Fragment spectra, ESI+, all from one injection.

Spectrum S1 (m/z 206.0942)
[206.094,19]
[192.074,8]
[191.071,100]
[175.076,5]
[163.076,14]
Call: Reads as calcium adduct ion (CaC6H18N2O3+). (p = 0.66). It comes off at 8.8 min.

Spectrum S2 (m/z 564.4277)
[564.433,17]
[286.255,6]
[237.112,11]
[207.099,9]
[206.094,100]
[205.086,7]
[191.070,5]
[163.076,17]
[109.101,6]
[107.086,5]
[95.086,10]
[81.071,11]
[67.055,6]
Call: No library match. Formula: undetermined. Low-mass fragments fit 109.101 C8H13+, 95.086 C7H11+, 81.071 C6H9+, 67.055 C5H7+. It comes off at 8.8 min.

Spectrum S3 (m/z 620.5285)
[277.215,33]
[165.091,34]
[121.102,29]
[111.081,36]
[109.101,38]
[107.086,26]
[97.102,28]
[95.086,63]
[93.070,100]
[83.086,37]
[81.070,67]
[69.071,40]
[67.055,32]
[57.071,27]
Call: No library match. Formula: undetermined. Low-mass fragments fit 121.102 C9H13+, 109.101 C8H13+, 107.086 C8H11+, 97.102 C7H13+, 95.086 C7H11+, 93.070 C7H9+, 83.086 C6H11+, 81.070 C6H9+, 69.071 C5H9+, 67.055 C5H7+, 57.071 C4H9+. It comes off at 8.8 min.

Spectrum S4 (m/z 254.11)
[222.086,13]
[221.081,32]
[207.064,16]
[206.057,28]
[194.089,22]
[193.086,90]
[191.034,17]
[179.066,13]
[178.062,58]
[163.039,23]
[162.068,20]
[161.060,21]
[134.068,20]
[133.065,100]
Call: Composition C13H17O5+; not identified further. The selected precursor is its M+1 isotope peak. (p = 0.91). It comes off at 8.6 min.

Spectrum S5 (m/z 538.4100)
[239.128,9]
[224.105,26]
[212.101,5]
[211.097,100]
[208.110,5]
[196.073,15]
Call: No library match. Formula: undetermined. It comes off at 8.9 min.

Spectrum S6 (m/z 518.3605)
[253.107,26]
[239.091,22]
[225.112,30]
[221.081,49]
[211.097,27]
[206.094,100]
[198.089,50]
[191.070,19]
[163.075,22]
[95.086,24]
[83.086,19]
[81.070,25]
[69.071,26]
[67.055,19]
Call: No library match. Formula: undetermined. Low-mass fragments fit 95.086 C7H11+, 83.086 C6H11+, 81.070 C6H9+, 69.071 C5H9+, 67.055 C5H7+. It comes off at 8.8 min.

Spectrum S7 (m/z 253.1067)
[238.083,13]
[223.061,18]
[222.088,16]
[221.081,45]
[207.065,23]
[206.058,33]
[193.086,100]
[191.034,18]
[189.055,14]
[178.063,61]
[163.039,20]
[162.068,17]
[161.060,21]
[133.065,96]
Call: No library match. Formula: undetermined. It comes off at 8.6 min.

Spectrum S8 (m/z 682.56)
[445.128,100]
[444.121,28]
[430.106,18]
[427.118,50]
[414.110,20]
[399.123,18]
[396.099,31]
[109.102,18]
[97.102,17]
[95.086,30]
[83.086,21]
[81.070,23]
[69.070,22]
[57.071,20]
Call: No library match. Formula: undetermined. Low-mass fragments fit 109.102 C8H13+, 97.102 C7H13+, 95.086 C7H11+, 83.086 C6H11+, 81.070 C6H9+, 69.070 C5H9+, 57.071 C4H9+. It comes off at 8.7 min.

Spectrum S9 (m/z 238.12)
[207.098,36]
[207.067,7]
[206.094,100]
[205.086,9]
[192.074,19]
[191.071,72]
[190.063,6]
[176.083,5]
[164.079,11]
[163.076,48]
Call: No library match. Formula: undetermined. It comes off at 8.8 min.

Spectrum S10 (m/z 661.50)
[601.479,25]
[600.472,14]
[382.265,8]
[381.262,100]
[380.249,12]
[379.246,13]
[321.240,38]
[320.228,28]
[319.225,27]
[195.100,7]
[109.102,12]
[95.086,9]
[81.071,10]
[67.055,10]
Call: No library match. Formula: undetermined. Low-mass fragments fit 109.102 C8H13+, 95.086 C7H11+, 81.071 C6H9+, 67.055 C5H7+. It comes off at 8.8 min.

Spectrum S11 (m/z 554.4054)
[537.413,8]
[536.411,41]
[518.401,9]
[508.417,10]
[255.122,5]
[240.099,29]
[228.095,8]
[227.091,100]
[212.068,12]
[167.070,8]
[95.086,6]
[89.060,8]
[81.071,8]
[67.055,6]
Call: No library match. Formula: undetermined. Low-mass fragments fit 95.086 C7H11+, 89.060 C4H9O2+, 81.071 C6H9+, 67.055 C5H7+. It comes off at 8.7 min.

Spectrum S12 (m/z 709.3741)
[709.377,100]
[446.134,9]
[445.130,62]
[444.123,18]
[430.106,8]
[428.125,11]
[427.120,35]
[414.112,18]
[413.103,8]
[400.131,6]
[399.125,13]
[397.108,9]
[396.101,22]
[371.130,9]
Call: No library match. Formula: undetermined. It comes off at 8.7 min.

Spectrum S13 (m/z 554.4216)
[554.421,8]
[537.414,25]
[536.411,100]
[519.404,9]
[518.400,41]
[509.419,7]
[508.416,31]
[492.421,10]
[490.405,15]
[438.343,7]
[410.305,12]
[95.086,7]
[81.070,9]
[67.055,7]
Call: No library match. Formula: undetermined. Low-mass fragments fit 95.086 C7H11+, 81.070 C6H9+, 67.055 C5H7+. It comes off at 8.6 min.

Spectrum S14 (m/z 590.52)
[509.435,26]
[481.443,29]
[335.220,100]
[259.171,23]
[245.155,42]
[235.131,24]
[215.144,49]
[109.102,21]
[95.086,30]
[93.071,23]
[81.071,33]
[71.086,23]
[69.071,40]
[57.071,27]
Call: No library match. Formula: undetermined. Low-mass fragments fit 109.102 C8H13+, 95.086 C7H11+, 93.071 C7H9+, 81.071 C6H9+, 71.086 C5H11+, 69.071 C5H9+, 57.071 C4H9+. It comes off at 8.8 min.

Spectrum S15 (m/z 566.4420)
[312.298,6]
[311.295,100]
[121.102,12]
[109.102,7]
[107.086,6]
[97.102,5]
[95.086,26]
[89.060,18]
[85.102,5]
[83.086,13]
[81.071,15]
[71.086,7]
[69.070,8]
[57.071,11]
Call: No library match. Formula: undetermined. Low-mass fragments fit 121.102 C9H13+, 109.102 C8H13+, 107.086 C8H11+, 95.086 C7H11+, 89.060 C4H9O2+, 85.102 C6H13+, 83.086 C6H11+, 81.071 C6H9+, 71.086 C5H11+, 69.070 C5H9+, 57.071 C4H9+. Possible markers: 89.060 (polyethylene glycol unit). It comes off at 8.9 min.

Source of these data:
Source: Euphorbiaceae
Instrument: Q-Exactive Plus
Preparation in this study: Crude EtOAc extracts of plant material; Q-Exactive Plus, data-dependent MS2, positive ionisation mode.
Method: Q-Exactive Plus, ddMS2, positive mode
Extract: ethyl acetate
Setting: New Caledonia
Material: plant crude extract
Title: New Caledonian Euphorbiaceae part1
Keywords: euphorbiaceae, new-caledonia
